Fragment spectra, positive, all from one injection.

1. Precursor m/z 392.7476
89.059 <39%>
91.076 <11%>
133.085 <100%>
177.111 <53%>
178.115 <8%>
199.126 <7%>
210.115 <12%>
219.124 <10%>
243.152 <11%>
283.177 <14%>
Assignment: Fragments with one fitting formula: 91.076 C4H11O2+, 89.059 C4H9O2+. Retention time: 3.2 min.

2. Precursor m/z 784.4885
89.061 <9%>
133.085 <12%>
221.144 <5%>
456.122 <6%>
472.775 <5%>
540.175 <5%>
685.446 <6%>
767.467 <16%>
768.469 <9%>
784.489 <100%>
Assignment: Tentative composition C34H74NO18+. A better scan would help confirm this. Retention time: 3.2 min.
Peak formulas, by exact mass: 89.061: C4H9O2+; 133.085: C6H13O3+; 685.446: C33H65O14+ (CH9NO4 lost); 767.467: C34H71O18+ (NH3 lost); 768.469: C33H70NO18+ (CH4 lost); 784.489: precursor

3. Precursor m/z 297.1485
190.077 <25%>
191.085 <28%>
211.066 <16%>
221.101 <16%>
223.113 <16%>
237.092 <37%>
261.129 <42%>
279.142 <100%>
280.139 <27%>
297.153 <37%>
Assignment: Tentative composition C19H21O3+. Retention time: 3.2 min.
Peak formulas, by exact mass: 191.085: C15H11+ (C4H10O3 lost); 223.113: C16H15O+ (C3H6O2 lost); 237.092: C16H13O2+ (C3H8O lost); 261.129: C19H17O+ (2 H2O lost)
Structure candidates for C19H20O3 [M+H]+, most likely first: Cryptotanshinone, CC1COC2=C1C(=O)C(=O)c1c2ccc2c1CCCC2(C)C 0.10; acerogenin E, O=C1CCCCc2ccc(O)c(c2)-c2cc(ccc2O)CC1 0.03; none of these 0.87

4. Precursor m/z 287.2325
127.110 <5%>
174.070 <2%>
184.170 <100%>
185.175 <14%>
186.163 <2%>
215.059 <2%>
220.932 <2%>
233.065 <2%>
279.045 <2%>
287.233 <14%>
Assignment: C15H31N2O3+; most likely C15H30N2O3 as [M+H]+. No structure assigned. A better scan would help confirm this. Retention time: 3.3 min.
Peak formulas, by exact mass: 184.170: C11H22NO+ (C4H9NO2 lost); 287.233: precursor
Structure candidates for C15H30N2O3 [M+H]+, most likely first: carboxymethyl-dimethyl-[3-(octanoylamino)propyl]azanium, CCCCCCCC(=O)NCCC[N+](C)(C)CC(=O)[O-] 0.38; none of these 0.62

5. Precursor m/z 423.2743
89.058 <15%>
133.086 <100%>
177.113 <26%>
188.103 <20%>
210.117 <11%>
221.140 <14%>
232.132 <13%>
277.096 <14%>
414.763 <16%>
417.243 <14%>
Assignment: Fragments with one fitting formula: 89.058 C4H9O2+. Retention time: 3.3 min.

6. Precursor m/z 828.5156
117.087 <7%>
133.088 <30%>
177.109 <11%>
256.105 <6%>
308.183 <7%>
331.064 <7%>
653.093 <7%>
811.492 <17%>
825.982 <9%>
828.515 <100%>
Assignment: Tentative composition C36H78NO19+. A better scan would help confirm this. Retention time: 3.3 min.

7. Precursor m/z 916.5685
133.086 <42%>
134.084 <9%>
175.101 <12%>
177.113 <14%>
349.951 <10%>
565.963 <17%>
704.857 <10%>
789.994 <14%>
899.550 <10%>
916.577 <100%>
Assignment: Tentative composition C40H86NO21+. Retention time: 3.4 min.

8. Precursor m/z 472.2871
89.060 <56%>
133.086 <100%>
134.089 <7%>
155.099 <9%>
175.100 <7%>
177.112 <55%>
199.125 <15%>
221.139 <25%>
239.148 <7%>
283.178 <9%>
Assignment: Fragments with one fitting formula: 89.060 C4H9O2+. Retention time: 3.4 min.

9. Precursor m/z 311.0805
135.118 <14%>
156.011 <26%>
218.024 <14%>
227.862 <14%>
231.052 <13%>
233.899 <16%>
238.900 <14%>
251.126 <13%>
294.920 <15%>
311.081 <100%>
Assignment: Tentatively Sulfadimethoxine, COc1cc(NS(=O)(=O)c2ccc(N)cc2)nc(OC)n1 (C12H14N4O4S, [M+H]+). Retention time: 3.5 min.

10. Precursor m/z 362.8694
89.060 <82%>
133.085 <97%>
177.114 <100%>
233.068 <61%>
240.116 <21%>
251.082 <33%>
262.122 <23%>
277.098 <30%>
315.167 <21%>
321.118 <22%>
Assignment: Fragments with one fitting formula: 89.060 C4H9O2+. Retention time: 3.5 min.

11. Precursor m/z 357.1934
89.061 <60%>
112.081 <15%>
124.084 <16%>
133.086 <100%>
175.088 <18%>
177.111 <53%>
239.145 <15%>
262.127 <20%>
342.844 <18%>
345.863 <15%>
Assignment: Fragments with one fitting formula: 89.061 C4H9O2+. Retention time: 3.5 min.

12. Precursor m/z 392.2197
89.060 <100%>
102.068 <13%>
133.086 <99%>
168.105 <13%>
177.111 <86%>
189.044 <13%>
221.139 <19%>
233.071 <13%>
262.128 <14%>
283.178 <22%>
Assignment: Fragments with one fitting formula: 89.060 C4H9O2+. Retention time: 3.6 min.

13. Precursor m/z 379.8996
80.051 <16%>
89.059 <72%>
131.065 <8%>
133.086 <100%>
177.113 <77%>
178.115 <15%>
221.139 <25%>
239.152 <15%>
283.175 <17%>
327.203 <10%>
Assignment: Fragments with one fitting formula: 89.059 C4H9O2+, 80.051 C5H6N+. Retention time: 3.6 min.

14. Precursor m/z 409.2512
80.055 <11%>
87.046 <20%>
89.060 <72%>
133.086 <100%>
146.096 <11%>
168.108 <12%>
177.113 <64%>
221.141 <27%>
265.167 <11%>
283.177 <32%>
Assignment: Fragments with one fitting formula: 89.060 C4H9O2+, 87.046 C4H7O2+. Retention time: 3.6 min.

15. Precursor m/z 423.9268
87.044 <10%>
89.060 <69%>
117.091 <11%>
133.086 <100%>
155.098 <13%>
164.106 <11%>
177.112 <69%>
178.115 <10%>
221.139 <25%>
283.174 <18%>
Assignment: Fragments with one fitting formula: 89.060 C4H9O2+, 87.044 C4H7O2+. Retention time: 3.7 min.

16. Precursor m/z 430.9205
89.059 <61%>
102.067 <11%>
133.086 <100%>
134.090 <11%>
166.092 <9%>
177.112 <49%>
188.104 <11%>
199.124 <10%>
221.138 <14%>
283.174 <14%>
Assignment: Fragments with one fitting formula: 89.059 C4H9O2+. Retention time: 3.7 min.

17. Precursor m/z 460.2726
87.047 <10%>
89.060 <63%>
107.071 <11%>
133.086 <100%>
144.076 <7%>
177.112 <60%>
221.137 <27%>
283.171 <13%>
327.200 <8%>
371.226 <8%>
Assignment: Tentatively O=C(O)CCOCCOCCOCCOCCOCCOCCOCCOCCO (C19H38O11, [M+NH4]+). Retention time: 3.7 min.
Peak formulas, by exact mass: 89.060: C4H9O2+; 107.071: C4H11O3+; 133.086: C6H13O3+; 177.112: C8H17O4+; 221.137: C10H21O5+; 327.200: C14H31O8+ (C5H11NO3 lost); 371.226: C16H35O9+ (C3H7NO2 lost)
Structure candidates for C19H38O11 [M+NH4]+, most likely first: O=C(O)CCOCCOCCOCCOCCOCCOCCOCCOCCO 0.52; COC(=O)COCCOCCOCCOCCOCCOCCOCCOCCO 0.06; none of these 0.42

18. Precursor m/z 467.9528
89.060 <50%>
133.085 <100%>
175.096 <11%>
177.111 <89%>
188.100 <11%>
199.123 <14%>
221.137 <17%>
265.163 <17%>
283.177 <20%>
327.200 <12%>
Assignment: Fragments with one fitting formula: 89.060 C4H9O2+. Retention time: 3.7 min.

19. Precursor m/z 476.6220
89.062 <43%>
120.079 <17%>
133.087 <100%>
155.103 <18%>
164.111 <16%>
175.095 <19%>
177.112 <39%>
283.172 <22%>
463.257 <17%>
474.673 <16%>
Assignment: Fragments with one fitting formula: 89.062 C4H9O2+. Retention time: 3.8 min.

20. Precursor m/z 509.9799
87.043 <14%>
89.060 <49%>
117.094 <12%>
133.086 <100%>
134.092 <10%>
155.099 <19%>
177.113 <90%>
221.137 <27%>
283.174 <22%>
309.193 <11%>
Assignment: Fragments with one fitting formula: 89.060 C4H9O2+, 87.043 C4H7O2+. Retention time: 3.8 min.

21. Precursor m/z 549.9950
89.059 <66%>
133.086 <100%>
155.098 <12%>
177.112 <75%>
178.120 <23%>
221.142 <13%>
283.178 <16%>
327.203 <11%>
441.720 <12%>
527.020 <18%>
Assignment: Fragments with one fitting formula: 89.059 C4H9O2+. Retention time: 3.9 min.

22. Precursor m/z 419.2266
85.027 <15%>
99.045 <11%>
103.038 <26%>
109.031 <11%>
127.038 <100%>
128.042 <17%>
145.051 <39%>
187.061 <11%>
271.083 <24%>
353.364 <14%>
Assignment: Tentative composition C20H35O9+. Retention time: 3.9 min.
Peak formulas, by exact mass: 85.027: C4H5O2+; 99.045: C5H7O2+; 103.038: C4H7O3+; 127.038: C6H7O3+; 145.051: C6H9O4+; 187.061: C8H11O5+
Structure candidates, most likely first: CCCCCC(CC)OC1OC(COC(=O)CC(C)(O)CC(=O)O)C(O)C(O)C1O as [M+H-H2O]+ 0.20; CCCCCCCCOC1OC(COC(C)=O)C(OC(C)=O)C(OC(C)=O)C1O as [M+H]+ 0.03; none of these 0.77

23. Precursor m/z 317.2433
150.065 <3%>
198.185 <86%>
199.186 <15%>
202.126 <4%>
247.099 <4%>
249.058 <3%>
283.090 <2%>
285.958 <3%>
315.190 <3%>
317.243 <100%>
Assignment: Tentative composition C16H33N2O4+. A better scan would help confirm this. Retention time: 3.9 min.
Peak formulas, by exact mass: 198.185: C12H24NO+ (C4H9NO3 lost); 317.243: precursor

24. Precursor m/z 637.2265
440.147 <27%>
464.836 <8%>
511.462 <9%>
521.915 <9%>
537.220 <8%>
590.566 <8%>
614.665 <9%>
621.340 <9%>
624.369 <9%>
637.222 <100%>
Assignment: Tentative composition C32H38NaO12+. A better scan would help confirm this. Retention time: 3.9 min.

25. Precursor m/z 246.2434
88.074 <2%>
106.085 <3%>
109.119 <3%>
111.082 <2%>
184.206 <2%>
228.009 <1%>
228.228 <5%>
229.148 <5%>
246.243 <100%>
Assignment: Tentative composition C14H32NO2+. Retention time: 4.0 min.

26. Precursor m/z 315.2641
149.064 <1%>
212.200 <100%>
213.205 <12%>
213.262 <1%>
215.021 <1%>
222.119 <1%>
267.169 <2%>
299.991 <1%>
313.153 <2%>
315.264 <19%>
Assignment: Tentatively 2-[3-(decanoylamino)propyl-dimethylazaniumyl]acetate, CCCCCCCCCC(=O)NCCC[N+](C)(C)CC(=O)[O-] (C17H34N2O3, [M+H]+). Retention time: 4.0 min.
Peak formulas, by exact mass: 212.200: C13H26NO+ (C4H9NO2 lost); 315.264: precursor
Structure candidates for C17H34N2O3 [M+H]+, most likely first: 2-[3-(decanoylamino)propyl-dimethylazaniumyl]acetate, CCCCCCCCCC(=O)NCCC[N+](C)(C)CC(=O)[O-] 0.68; none of these 0.32

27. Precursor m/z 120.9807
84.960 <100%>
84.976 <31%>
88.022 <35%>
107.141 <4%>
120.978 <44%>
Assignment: Reads as inorganic or metal-containing ion. A better scan would help confirm this. Retention time: 4.1 min.

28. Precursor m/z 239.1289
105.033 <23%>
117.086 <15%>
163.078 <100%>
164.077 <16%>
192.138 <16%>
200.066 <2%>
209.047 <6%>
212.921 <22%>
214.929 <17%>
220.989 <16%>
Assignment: Composition C13H19O4+; not identified further. A better scan would help confirm this. Much of the strong signal is not assigned to this ion. Retention time: 4.1 min.

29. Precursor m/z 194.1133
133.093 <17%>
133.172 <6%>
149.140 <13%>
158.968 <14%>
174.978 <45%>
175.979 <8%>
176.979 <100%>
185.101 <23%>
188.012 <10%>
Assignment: Reads as inorganic or metal-containing ion. A better scan would help confirm this. Retention time: 4.2 min.

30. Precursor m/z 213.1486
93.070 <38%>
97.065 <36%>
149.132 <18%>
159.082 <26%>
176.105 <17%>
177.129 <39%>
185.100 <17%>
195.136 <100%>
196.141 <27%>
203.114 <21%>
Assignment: C12H21O3+; most likely C12H20O3 as [M+H]+. No structure assigned. Retention time: 4.2 min.
Peak formulas, by exact mass: 93.070: C7H9+ (C5H12O3 lost); 97.065: C6H9O+ (C6H12O2 lost); 149.132: C11H17+ (CH2O2 + H2O lost); 177.129: C12H17O+ (2 H2O lost); 195.136: C12H19O2+ (H2O lost)

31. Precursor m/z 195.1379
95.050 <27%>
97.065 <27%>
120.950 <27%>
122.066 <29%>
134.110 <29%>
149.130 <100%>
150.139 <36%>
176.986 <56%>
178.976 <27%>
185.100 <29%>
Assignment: Tentative composition C12H19O2+. Retention time: 4.2 min.

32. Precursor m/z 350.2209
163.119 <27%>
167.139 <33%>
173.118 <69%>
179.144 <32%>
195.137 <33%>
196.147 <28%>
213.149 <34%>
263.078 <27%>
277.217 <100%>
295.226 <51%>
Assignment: Unassigned. Retention time: 4.2 min.

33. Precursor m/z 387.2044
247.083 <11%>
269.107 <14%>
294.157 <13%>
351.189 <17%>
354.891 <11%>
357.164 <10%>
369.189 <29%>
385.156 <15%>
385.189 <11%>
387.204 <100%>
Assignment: Not annotated. Retention time: 4.2 min.

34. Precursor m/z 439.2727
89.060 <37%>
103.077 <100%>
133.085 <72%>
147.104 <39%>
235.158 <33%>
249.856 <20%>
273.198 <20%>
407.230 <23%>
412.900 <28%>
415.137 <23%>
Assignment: Fragments with one fitting formula: 89.060 C4H9O2+. Retention time: 4.2 min.

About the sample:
Species: Homo sapiens
Mass spectrometer: maXis
Preparation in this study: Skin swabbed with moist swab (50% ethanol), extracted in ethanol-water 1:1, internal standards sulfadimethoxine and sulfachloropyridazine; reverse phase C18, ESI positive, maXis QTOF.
Method: C18 reverse phase, ESI positive, maXis
Extract: ethanol-water 1:1
Material: facial skin swab
Clinical group: healthy
Study: Shiseido skin samples
Repository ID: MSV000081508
